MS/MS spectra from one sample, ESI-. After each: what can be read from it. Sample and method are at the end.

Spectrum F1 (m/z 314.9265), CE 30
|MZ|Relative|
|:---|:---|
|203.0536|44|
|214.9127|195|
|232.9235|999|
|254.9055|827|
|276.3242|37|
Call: Reads as inorganic or metal-containing ion. (p = 0.80). Eluted at 2.4 min.

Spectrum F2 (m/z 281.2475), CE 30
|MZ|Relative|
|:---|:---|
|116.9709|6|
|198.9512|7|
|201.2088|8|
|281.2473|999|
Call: Tentative composition C18H33O2-. Eluted at 2.5 min.

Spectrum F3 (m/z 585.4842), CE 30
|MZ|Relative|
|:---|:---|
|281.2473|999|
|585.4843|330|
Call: Likely FAHFA 36:1, CCCCCCCCC=CCCCCCCCC(=O)OC(CCCCCCCCC)CCCCCCCC(=O)O or a close isomer (C36H68O4, [M+Na-2H]-). This ion alone may not settle the call. (p = 0.73). Eluted at 2.6 min.
Assigned peaks: 281.2473 C18H33O2- | 585.4843 precursor

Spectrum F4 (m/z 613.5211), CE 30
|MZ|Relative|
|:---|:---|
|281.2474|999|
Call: Tentative composition C37H71O6-. Eluted at 2.5 min.

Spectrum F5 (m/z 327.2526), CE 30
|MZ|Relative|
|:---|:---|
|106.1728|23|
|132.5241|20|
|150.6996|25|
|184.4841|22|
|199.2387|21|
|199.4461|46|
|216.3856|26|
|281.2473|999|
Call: Composition C19H35O4-; not identified further. This scan alone may not settle the call. (p = 0.98). Eluted at 2.6 min.
Assigned peaks: 281.2473 C18H33O2- (CH2O2 lost)

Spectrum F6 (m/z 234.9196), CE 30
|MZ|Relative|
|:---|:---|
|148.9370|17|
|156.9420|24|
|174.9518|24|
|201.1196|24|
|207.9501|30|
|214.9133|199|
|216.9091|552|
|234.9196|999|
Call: Mass differences fit H2O to 216.9091, HF to 214.9133. Eluted at 2.5 min.

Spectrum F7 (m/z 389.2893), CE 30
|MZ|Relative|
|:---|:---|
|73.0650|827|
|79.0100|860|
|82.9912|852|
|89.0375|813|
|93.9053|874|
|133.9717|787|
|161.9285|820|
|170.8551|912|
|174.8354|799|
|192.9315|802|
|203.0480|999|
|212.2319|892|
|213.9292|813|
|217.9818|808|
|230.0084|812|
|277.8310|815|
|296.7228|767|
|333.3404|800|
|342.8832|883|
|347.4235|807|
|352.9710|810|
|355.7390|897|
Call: Tentative composition C21H41O6-. This scan alone may not settle the call. Some main peaks are unassigned, so the spectrum may be mixed. Eluted at 2.5 min.

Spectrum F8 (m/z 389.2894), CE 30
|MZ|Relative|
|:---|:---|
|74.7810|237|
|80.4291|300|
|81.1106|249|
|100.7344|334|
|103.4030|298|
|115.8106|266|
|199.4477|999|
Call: Tentative composition C21H41O6-. This scan alone may not settle the call. Some main peaks are unassigned, so the spectrum may be mixed. Eluted at 2.5 min.

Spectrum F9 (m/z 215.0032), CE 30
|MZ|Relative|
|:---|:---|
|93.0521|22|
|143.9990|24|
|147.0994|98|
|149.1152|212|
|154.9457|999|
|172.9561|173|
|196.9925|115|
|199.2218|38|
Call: Tentative formulas, best first: C10H9Cl2O- 0.71. The first would be C10H10Cl2O as [M-H]-. Under C10H9Cl2O-: fragments: 196.9925 C10H7Cl2-, 172.9561 C7H3Cl2O-. The spectrum may be mixed. Eluted at 2.5 min.

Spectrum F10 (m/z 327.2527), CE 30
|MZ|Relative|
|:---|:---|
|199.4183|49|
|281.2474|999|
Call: Composition C19H35O4-; not identified further. This scan alone may not settle the call. (p = 0.98). Eluted at 2.6 min.
Assigned peaks: 281.2474 C18H33O2- (CH2O2 lost)

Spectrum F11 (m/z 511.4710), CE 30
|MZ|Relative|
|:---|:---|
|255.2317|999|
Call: Tentative composition C32H63O4-. (p = 0.73). Eluted at 2.4 min.
Assigned peaks: 255.2317 C16H31O2-

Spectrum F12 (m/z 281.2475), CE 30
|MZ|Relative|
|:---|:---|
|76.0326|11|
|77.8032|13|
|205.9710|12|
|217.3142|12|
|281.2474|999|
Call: Tentative composition C18H33O2-. This scan alone may not settle the call. Eluted at 2.4 min.

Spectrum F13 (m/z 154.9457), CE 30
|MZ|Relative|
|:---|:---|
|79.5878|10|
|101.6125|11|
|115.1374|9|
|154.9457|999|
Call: Tentative composition C7HCl2-. Possibly formed in the source. Eluted at 2.6 min.

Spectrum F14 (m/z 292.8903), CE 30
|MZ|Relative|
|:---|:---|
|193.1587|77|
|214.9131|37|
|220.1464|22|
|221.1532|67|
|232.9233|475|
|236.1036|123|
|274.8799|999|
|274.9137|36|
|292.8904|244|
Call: Reads as inorganic or metal-containing ion. (p = 0.80). Eluted at 2.5 min.

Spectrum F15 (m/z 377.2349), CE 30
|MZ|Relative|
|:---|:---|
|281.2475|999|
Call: Tentative composition C19H37O5S-. This scan alone may not settle the call. (p = 0.77). Eluted at 2.5 min.
Possible structures for C19H38O5S [M-H]- (probability): 1-methoxy-1-oxooctadecane-2-sulfonic acid, CCCCCCCCCCCCCCCCC(C(=O)OC)S(=O)(=O)O: 0.15 | 18-methoxy-18-oxooctadecane-9-sulfonic acid, CCCCCCCCC(CCCCCCCCC(=O)OC)S(=O)(=O)O: 0.04 | other: 0.81
Assigned peaks: 281.2475 C18H33O2- (CH4O3S lost)

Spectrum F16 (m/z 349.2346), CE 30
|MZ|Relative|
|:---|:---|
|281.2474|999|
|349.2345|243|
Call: Ion C19H34NaO4-, likely [M+Na-2H]- of C19H36O4; structure open. This ion alone may not settle the call. (p = 0.71). Eluted at 2.6 min.
Assigned peaks: 281.2474 C18H33O2- (CHNaO2 lost) | 349.2345 precursor

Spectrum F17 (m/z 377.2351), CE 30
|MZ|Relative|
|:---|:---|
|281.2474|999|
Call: Tentative composition C19H37O5S-. This scan alone may not settle the call. (p = 0.77). Eluted at 2.5 min.
Possible structures for C19H38O5S [M-H]- (probability): 1-methoxy-1-oxooctadecane-2-sulfonic acid, CCCCCCCCCCCCCCCCC(C(=O)OC)S(=O)(=O)O: 0.15 | 18-methoxy-18-oxooctadecane-9-sulfonic acid, CCCCCCCCC(CCCCCCCCC(=O)OC)S(=O)(=O)O: 0.04 | other: 0.81
Assigned peaks: 281.2474 C18H33O2- (CH4O3S lost)

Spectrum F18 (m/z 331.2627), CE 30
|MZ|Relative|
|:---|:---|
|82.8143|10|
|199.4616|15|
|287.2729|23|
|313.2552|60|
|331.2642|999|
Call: Composition C22H35O2-; not identified further. Eluted at 2.6 min.

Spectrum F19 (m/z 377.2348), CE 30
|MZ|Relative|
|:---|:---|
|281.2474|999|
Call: Tentative composition C19H37O5S-. This scan alone may not settle the call. (p = 0.77). Eluted at 2.6 min.
Possible structures for C19H38O5S [M-H]- (probability): 1-methoxy-1-oxooctadecane-2-sulfonic acid, CCCCCCCCCCCCCCCCC(C(=O)OC)S(=O)(=O)O: 0.15 | 18-methoxy-18-oxooctadecane-9-sulfonic acid, CCCCCCCCC(CCCCCCCCC(=O)OC)S(=O)(=O)O: 0.04 | other: 0.81
Assigned peaks: 281.2474 C18H33O2- (CH4O3S lost)

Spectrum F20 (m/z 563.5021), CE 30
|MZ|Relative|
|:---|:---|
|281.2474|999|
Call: Composition C36H67O4-; not identified further. This ion alone may not settle the call. (p = 0.97). Eluted at 2.5 min.
Assigned peaks: 281.2474 C18H33O2-

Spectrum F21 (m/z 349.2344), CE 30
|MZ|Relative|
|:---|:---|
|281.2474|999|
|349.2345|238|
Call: Ion C19H34NaO4-, likely [M+Na-2H]- of C19H36O4; structure open. This ion alone may not settle the call. (p = 0.71). Eluted at 2.5 min.
Assigned peaks: 281.2474 C18H33O2- (CHNaO2 lost) | 349.2345 precursor

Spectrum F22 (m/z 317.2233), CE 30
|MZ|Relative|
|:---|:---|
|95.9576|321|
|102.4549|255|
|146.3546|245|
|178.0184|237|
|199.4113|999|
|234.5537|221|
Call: Tentative composition C18H34ClO2-. This ion alone may not settle the call. Some main peaks are unassigned, so the spectrum may be mixed. Eluted at 2.6 min.

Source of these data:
Species: Homo sapiens
Instrument: Thermo Q Exactive Plus Orbitrap
Preparation in this study: 20 uL jejunum supernatant, biphasic liquid-liquid extraction; HILIC and CSH LC-MS/MS in positive and negative modes on Q Exactive Plus; MS-DIAL processing.
This injection: material: jejunum lumen supernatant; method: CSH, negative mode; time: time point 16; factor: Time point 16
Dataset: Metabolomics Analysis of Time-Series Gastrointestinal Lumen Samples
